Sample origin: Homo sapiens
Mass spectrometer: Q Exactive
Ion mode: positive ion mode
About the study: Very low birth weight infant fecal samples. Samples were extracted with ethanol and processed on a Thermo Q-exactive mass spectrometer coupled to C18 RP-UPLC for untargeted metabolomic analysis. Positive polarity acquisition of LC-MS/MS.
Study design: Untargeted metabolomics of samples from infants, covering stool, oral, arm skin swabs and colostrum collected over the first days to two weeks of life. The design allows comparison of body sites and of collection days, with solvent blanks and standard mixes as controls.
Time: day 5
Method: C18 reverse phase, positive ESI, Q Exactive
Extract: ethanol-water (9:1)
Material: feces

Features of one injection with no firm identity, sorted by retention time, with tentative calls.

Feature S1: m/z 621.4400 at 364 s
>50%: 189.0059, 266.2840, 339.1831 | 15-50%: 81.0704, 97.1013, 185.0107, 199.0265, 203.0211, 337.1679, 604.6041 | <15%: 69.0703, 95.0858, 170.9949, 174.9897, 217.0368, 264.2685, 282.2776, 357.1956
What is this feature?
Fragments with one fitting formula: 97.1013 C7H13+, 95.0858 C7H11+, 81.0704 C6H9+, 69.0703 C5H9+.

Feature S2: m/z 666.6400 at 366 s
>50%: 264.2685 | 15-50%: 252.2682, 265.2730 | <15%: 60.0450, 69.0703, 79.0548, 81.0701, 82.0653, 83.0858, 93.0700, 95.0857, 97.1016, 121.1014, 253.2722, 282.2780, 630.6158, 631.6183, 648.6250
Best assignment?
Probably Cer 42:1;O3, C42H83NO4, as [M+H]+.
Fragment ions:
282.2780: C18H36NO+
264.2685: C18H34N+
252.2682: C17H34N+
95.0857: C7H11+
93.0700: C7H9+
81.0701: C6H9+
69.0703: C5H9+
60.0450: C2H6NO+

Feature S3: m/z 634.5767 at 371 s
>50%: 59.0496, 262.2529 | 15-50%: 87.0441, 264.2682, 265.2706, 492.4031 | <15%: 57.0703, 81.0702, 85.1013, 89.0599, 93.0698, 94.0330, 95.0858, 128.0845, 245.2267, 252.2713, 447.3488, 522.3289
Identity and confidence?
Tentatively the lipid Cer 40:3;O3 (C40H75NO4, [M+H]+).
Fragment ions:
492.4031: C30H54NO4+
264.2682: C18H34N+
262.2529: C18H32N+
245.2267: C18H29+
95.0858: C7H11+
93.0698: C7H9+
87.0441: C4H7O2+
85.1013: C6H13+
81.0702: C6H9+
59.0496: C3H7O+
57.0703: C4H9+
